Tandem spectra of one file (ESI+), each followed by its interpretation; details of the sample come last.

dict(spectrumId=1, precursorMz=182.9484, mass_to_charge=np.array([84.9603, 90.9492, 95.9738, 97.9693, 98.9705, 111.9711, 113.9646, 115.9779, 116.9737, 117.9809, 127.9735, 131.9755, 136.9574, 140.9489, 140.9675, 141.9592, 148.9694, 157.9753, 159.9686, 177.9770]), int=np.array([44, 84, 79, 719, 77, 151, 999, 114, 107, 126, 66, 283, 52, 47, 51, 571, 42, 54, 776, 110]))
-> Reads as inorganic or metal-containing ion. Eluted at 15.0 min.

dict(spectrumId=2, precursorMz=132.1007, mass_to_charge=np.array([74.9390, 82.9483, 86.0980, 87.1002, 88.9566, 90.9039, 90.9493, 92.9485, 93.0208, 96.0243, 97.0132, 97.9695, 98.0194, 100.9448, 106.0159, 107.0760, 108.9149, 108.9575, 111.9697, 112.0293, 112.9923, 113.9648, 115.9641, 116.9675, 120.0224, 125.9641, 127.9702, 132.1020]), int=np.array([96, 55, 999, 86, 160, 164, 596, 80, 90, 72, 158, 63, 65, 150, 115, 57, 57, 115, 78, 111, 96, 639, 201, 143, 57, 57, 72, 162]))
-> Composition C6H14NO2+; not identified further. A better scan would help confirm this. Some main peaks are unassigned, so the spectrum may be mixed. Eluted at 15.0 min.

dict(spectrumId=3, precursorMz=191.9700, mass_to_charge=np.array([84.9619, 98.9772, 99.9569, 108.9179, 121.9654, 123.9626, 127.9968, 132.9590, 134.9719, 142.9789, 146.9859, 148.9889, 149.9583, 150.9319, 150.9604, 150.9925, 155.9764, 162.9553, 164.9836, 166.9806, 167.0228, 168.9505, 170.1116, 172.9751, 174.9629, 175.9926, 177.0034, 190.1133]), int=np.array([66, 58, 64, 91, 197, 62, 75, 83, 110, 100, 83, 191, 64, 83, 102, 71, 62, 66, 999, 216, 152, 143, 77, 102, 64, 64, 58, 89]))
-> Reads as inorganic or metal-containing ion. A better scan would help confirm this. Eluted at 15.0 min.

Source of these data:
Organism: Mus musculus
Instrument: maXis
Sample: method: reverse phase C18, ESI positive, maXis Impact HD; treatment: high-fat diet; time: 5 months; health: NASH driven HCC, TGFbRflox/flox; antibiotics: none; material: feces; strain: FVB; extract: ethanol-water (9:1)
Dataset: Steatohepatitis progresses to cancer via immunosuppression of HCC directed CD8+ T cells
